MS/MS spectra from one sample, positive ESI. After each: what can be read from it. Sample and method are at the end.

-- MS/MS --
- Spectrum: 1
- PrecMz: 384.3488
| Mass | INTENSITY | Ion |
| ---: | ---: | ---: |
| 339.348 | 2644 |  |
| 338.384 | 471 |  |
| 338.343 | 10000 | C22H44NO+ (loss of CH2O2) |
| 321.315 | 1782 | C22H41O+ (loss of CH5NO2) |
| 303.304 | 717 | C22H39+ (loss of CH7NO3) |
| 212.201 | 615 | C13H26NO+ (loss of C10H20O2) |
| 181.162 | 441 |  |
| 135.119 | 543 |  |
| 114.090 | 512 |  |
| 111.083 | 512 |  |
Assignment: C23H46NO3+; most likely C23H45NO3 as [M+H]+. No structure assigned. Estimated probability 0.82. Eluted at 416 s.

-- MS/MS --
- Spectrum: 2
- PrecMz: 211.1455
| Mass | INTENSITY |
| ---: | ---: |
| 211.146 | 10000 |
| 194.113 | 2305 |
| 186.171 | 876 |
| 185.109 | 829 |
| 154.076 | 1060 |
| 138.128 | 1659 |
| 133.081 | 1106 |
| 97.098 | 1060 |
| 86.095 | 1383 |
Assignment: Ion formula probably C11H19N2O2+. Eluted at 388 s.

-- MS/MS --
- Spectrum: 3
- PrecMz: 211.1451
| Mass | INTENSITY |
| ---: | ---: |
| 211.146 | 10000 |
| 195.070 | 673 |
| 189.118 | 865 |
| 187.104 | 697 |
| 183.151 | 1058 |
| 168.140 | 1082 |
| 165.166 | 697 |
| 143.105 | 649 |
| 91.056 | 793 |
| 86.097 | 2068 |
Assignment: C11H19N2O2+; most likely C11H18N2O2 as [M+H]+. No structure assigned. Eluted at 378 s.

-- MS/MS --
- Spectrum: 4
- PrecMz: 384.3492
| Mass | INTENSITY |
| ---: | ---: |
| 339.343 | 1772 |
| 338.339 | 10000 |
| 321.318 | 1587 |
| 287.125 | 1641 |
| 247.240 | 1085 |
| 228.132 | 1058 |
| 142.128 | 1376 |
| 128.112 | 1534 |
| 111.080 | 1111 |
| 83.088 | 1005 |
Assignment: The ion is C23H46NO3+. Eluted at 415 s.

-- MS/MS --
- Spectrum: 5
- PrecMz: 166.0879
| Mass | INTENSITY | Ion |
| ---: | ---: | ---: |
| 166.088 | 3269 | C9H12NO2+ (precursor) |
| 147.081 | 688 |  |
| 124.043 | 817 |  |
| 121.087 | 774 |  |
| 120.080 | 10000 | C8H10N+ phenylalanine immonium |
| 106.076 | 688 |  |
| 103.053 | 1053 | C8H7+ (loss of CH5NO2) |
| 95.085 | 559 | C7H11+ (loss of C2HNO2) |
| 93.072 | 559 |  |
| 84.961 | 1570 |  |
Assignment: Likely Phenylalanine, NC(Cc1ccccc1)C(=O)O (C9H11NO2, [M+H]+). A better scan would help confirm this. Estimated probability 0.75. Eluted at 375 s.
Candidates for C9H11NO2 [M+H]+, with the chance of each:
  Phenylalanine, NC(Cc1ccccc1)C(=O)O: 75%
  other: 25%

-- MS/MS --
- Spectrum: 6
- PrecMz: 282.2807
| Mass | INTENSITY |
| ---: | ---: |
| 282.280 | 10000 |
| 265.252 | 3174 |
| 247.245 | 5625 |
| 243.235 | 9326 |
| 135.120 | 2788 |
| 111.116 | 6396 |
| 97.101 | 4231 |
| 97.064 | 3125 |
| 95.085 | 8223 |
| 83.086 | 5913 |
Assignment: The ion is C18H36NO+. Eluted at 379 s.

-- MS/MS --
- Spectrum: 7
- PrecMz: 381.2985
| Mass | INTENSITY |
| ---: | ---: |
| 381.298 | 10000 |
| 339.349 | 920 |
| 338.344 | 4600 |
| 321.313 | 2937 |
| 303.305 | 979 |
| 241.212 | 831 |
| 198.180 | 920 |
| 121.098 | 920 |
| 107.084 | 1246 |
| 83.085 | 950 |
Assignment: The ion is C21H42NaO4+. Another ion of the same compound would help confirm this. Eluted at 418 s.

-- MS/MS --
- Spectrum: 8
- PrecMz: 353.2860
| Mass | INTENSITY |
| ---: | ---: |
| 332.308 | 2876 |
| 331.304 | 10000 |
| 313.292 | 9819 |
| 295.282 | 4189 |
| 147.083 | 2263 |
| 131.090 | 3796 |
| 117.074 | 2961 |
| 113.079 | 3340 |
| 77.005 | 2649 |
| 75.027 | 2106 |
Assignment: No annotation. Eluted at 404 s.

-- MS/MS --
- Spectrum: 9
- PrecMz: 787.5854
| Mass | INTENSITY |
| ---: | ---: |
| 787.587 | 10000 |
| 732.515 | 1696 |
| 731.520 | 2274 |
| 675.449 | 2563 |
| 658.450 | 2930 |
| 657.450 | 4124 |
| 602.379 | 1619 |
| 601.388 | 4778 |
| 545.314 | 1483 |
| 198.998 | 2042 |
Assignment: Precursor loses C4H8 to 731.520. Eluted at 389 s.

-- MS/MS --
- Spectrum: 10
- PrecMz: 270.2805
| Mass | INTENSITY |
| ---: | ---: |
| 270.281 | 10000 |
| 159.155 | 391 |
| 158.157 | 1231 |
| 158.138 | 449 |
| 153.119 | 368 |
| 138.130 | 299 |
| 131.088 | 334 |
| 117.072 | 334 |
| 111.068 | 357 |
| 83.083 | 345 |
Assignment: Ion formula probably C17H36NO+. A better scan would help confirm this. Eluted at 375 s.

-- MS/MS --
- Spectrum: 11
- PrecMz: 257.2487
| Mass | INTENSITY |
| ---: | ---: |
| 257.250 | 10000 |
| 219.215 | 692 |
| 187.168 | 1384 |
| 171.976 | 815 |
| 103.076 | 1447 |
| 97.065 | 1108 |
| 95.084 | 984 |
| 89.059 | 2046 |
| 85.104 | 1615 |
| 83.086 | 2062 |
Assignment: The ion is C16H33O2+. Eluted at 401 s.

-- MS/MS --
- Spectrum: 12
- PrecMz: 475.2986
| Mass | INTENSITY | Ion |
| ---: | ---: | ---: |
| 475.300 | 659 | C28H44O4P+ (precursor) |
| 420.238 | 1020 |  |
| 419.236 | 4304 | C24H36O4P+ (loss of C4H8) |
| 364.178 | 2126 |  |
| 363.173 | 10000 | C20H28O4P+ (loss of C8H16) |
| 308.113 | 405 |  |
| 307.110 | 2166 | C16H20O4P+ (loss of C12H24) |
| 252.050 | 561 |  |
| 251.048 | 4438 |  |
Assignment: C28H44O4P+; most likely C28H43O4P as [M+H]+. No structure assigned. Class: Organic phosphoric acids and derivatives. Estimated probability 0.89. Eluted at 387 s.
Candidates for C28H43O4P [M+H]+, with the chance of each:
  bis(2,4-ditert-butylphenyl) hydrogen phosphate, CC(C)(C)c1ccc(OP(=O)(O)Oc2ccc(C(C)(C)C)cc2C(C)(C)C)c(C(C)(C)C)c1: 30%
  bis(2,6-ditert-butylphenyl) hydrogen phosphate, CC(C)(C)c1cccc(C(C)(C)C)c1OP(=O)(O)Oc1c(C(C)(C)C)cccc1C(C)(C)C: 7%
  CC(C)(C)CC(C)(C)c1ccc(OP(=O)(O)Oc2ccc(C(C)(C)CC(C)(C)C)cc2)cc1: 4%
  bis(3,5-ditert-butylphenyl) hydrogen phosphate, CC(C)(C)c1cc(OP(=O)(O)Oc2cc(C(C)(C)C)cc(C(C)(C)C)c2)cc(C(C)(C)C)c1: 3%
  other: 56%

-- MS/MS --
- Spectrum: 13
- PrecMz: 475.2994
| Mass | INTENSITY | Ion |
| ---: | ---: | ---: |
| 475.300 | 555 | C28H44O4P+ (precursor) |
| 420.241 | 891 |  |
| 419.237 | 3992 | C24H36O4P+ (loss of C4H8) |
| 364.178 | 2006 |  |
| 363.174 | 10000 | C20H28O4P+ (loss of C8H16) |
| 307.110 | 2103 | C16H20O4P+ (loss of C12H24) |
| 252.052 | 575 |  |
| 251.048 | 4153 |  |
| 175.016 | 365 |  |
Assignment: C28H44O4P+; most likely C28H43O4P as [M+H]+. No structure assigned. Class: Organic phosphoric acids and derivatives. Estimated probability 0.90. Eluted at 386 s.
Candidates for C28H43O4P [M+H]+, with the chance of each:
  bis(2,4-ditert-butylphenyl) hydrogen phosphate, CC(C)(C)c1ccc(OP(=O)(O)Oc2ccc(C(C)(C)C)cc2C(C)(C)C)c(C(C)(C)C)c1: 30%
  bis(2,6-ditert-butylphenyl) hydrogen phosphate, CC(C)(C)c1cccc(C(C)(C)C)c1OP(=O)(O)Oc1c(C(C)(C)C)cccc1C(C)(C)C: 7%
  CC(C)(C)CC(C)(C)c1ccc(OP(=O)(O)Oc2ccc(C(C)(C)CC(C)(C)C)cc2)cc1: 4%
  bis(3,5-ditert-butylphenyl) hydrogen phosphate, CC(C)(C)c1cc(OP(=O)(O)Oc2cc(C(C)(C)C)cc(C(C)(C)C)c2)cc(C(C)(C)C)c1: 3%
  other: 56%

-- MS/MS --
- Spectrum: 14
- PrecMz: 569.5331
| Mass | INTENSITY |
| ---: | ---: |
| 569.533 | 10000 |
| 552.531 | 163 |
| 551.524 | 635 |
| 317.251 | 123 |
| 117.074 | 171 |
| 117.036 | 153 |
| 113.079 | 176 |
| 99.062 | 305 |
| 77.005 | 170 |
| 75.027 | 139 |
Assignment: Precursor loses H2O to 551.524. Eluted at 403 s.

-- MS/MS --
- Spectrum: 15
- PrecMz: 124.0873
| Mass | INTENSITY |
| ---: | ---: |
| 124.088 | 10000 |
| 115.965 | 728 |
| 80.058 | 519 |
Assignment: The ion is C6H10N3+. A better scan would help confirm this. Eluted at 407 s.

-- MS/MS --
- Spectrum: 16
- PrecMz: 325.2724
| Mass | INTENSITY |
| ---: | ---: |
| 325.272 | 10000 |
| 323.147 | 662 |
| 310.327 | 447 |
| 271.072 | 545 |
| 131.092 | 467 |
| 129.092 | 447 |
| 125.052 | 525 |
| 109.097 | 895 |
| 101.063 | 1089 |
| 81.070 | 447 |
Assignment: Small ions: 81.070 C6H9+. Eluted at 388 s.

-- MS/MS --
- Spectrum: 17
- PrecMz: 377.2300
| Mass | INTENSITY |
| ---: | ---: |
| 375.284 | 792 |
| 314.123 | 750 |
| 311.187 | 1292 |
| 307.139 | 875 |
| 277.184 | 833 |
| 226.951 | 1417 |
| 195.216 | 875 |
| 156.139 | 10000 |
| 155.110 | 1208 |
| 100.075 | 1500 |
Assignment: Formula candidates: C17H33N2O7+ (score 0.11, explains 40%). Eluted at 392 s.

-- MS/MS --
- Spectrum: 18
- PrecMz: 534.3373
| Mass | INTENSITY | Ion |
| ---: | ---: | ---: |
| 497.279 | 9731 |  |
| 476.307 | 1985 | C28H45O4P+• |
| 475.295 | 5249 |  |
| 421.248 | 926 |  |
| 420.242 | 2095 |  |
| 419.238 | 8428 | C24H36O4P+ (loss of C6H13NO) |
| 363.172 | 6929 | C20H28O4P+ (loss of C10H21NO) |
| 307.112 | 4849 | C16H20O4P+ |
| 252.052 | 1023 |  |
| 251.047 | 10000 | C12H12O4P+ |
Assignment: C30H49NO5P+; most likely C30H45O5P as [M+NH4]+. No structure assigned. Estimated probability 0.89. Eluted at 387 s.
Candidates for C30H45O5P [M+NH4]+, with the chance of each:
  CC(=O)OP(=O)(Oc1ccc(C(C)(C)C)cc1C(C)(C)C)Oc1ccc(C(C)(C)C)cc1C(C)(C)C (in silico): 22%
  other: 78%

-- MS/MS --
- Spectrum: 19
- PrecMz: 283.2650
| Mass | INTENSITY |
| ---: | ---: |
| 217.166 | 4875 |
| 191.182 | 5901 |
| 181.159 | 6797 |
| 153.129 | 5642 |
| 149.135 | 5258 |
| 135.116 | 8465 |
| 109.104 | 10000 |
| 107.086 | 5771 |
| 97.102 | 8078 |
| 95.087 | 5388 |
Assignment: Small ions: 153.129 C10H17O+, 97.102 C7H13+, 95.087 C7H11+. Eluted at 413 s.

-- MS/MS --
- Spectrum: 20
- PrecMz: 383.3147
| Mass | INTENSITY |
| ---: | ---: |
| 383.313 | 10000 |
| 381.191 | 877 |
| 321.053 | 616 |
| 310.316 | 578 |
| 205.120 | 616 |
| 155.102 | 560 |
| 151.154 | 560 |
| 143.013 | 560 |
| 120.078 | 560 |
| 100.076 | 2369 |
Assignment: No confident match or formula. Eluted at 406 s.

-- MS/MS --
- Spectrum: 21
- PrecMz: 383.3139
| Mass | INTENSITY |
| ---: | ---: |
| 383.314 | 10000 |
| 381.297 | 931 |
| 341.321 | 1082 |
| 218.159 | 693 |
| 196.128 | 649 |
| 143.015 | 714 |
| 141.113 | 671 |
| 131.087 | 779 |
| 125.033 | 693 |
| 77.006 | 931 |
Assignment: Small ions: 131.087 C10H11+. Eluted at 408 s.

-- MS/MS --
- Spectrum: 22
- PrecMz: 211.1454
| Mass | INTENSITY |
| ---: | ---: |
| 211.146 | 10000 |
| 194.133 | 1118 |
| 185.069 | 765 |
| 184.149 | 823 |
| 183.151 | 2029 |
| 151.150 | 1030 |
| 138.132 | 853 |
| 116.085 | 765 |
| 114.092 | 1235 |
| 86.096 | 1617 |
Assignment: C11H19N2O2+; most likely C11H18N2O2 as [M+H]+. No structure assigned. Eluted at 380 s.

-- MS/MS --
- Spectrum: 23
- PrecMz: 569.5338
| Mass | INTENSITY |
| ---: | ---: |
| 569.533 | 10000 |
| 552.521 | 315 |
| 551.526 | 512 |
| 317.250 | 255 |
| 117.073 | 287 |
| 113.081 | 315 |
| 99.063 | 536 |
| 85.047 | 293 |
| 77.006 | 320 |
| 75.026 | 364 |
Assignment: No annotation. Eluted at 401 s.

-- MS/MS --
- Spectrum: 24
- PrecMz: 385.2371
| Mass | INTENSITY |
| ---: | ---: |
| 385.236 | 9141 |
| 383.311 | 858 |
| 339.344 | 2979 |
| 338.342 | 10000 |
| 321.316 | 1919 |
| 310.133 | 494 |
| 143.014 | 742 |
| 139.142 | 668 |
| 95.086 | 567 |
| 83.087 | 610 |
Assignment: Ion formula probably C22H34NaO4+. A better scan would help confirm this. Much of the strong signal is not assigned to this ion. Eluted at 418 s.

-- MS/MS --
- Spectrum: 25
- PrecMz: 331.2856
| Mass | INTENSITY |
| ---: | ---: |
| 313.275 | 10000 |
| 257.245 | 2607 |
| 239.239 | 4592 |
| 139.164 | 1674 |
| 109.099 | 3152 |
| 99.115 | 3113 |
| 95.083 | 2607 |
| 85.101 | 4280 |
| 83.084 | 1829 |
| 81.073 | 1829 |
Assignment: Tentatively the lipid MG 16:0 (C19H38O4, [M+H]+). Eluted at 373 s.

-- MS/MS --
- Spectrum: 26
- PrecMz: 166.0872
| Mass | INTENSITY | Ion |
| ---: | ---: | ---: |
| 125.084 | 515 |  |
| 121.084 | 1177 |  |
| 120.081 | 10000 | C8H10N+ (loss of CH2O2) |
| 104.054 | 637 |  |
| 103.051 | 539 |  |
| 84.959 | 858 |  |
Assignment: Tentatively Phenylalanine, NC(Cc1ccccc1)C(=O)O (C9H11NO2, [M+H]+). Class: Carboxylic acids and derivatives. Estimated probability 0.68. Eluted at 377 s.
Candidates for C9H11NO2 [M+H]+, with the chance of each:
  Phenylalanine, NC(Cc1ccccc1)C(=O)O: 68%
  other: 32%

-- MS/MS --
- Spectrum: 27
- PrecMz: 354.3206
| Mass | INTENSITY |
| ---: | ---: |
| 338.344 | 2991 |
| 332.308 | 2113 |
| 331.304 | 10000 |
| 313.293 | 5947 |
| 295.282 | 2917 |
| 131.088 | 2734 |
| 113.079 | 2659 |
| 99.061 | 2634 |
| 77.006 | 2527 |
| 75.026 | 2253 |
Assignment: No confident match or formula. Eluted at 374 s.

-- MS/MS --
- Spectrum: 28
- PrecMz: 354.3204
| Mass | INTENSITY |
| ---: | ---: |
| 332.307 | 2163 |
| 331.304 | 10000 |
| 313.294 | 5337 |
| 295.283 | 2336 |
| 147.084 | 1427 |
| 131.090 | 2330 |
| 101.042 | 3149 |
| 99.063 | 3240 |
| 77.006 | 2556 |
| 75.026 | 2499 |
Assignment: Not annotated. Eluted at 400 s.

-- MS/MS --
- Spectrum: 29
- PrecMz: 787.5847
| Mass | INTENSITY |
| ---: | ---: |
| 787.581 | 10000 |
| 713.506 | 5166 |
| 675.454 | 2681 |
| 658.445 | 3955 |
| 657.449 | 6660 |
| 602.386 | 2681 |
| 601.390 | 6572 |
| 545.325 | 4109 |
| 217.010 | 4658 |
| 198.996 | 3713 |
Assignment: No annotation. Eluted at 388 s.

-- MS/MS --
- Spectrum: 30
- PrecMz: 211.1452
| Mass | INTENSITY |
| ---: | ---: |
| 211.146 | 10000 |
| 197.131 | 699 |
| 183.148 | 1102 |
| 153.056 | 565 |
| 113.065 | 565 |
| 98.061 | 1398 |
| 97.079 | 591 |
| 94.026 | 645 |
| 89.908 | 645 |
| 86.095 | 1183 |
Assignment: C11H19N2O2+; most likely C11H18N2O2 as [M+H]+. No structure assigned. Eluted at 379 s.

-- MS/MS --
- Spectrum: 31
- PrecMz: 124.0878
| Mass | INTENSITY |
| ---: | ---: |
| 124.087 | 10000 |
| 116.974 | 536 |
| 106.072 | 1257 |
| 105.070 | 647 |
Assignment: Ion formula probably C6H10N3+. Eluted at 399 s.

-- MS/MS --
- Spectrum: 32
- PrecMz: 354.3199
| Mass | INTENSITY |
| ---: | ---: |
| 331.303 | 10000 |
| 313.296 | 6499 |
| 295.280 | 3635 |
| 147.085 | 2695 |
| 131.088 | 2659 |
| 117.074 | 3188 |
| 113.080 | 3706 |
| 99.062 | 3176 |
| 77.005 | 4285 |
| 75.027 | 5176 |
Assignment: Unknown. Eluted at 398 s.

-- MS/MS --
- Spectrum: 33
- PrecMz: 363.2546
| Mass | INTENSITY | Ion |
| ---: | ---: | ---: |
| 363.253 | 890 | C22H35O4+ (precursor) |
| 361.276 | 1144 |  |
| 305.129 | 1060 |  |
| 293.143 | 975 |  |
| 284.298 | 1991 |  |
| 251.038 | 1102 |  |
| 149.024 | 10000 | C8H5O3+ |
| 109.096 | 1144 |  |
| 99.115 | 2627 |  |
| 89.055 | 932 |  |
Assignment: Tentatively Diheptyl phthalate, CCCCCCCOC(=O)c1ccccc1C(=O)OCCCCCCC or a related isomer (C22H34O4, [M+H]+). Class: Benzene and substituted derivatives. Estimated probability 0.51. Eluted at 418 s.
Candidates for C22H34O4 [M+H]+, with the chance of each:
  Diisoheptyl phthalate, CC(C)CCCCOC(=O)c1ccccc1C(=O)OCCCCC(C)C: 11%
  Diheptyl phthalate, CCCCCCCOC(=O)c1ccccc1C(=O)OCCCCCCC: 6%
  bis(2,3-dimethylpentan-2-yl) benzene-1,2-dicarboxylate, CCC(C)C(C)(C)OC(=O)c1ccccc1C(=O)OC(C)(C)C(C)CC: 3%
  other: 80%

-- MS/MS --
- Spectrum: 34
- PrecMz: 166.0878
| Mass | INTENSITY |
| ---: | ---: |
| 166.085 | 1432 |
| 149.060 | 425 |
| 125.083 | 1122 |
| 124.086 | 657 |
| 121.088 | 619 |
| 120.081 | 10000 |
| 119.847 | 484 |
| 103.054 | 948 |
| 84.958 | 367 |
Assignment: Formula candidates: C9H12NO2+ (score 0.84, explains 63%). Top candidate: [M+H]+ of C9H11NO2. Assuming C9H12NO2+: fragments: 149.060 C9H9O2+, 120.081 C8H10N+, 103.054 C8H7+. Eluted at 409 s.

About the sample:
Organism listed for the study: Homo sapiens
Acquired on: maXis
Sample metadata: method: C18 reverse phase, positive ESI, maXis Impact HD; extract: SPE, 100% methanol elution; strain: Lactobacillus crispatus EX533959VC07; material: culture supernatant; setting: aerobic; medium: brain heart infusion broth
Dataset: HMP cultures full set
Tags: bacteria, cultures, gut
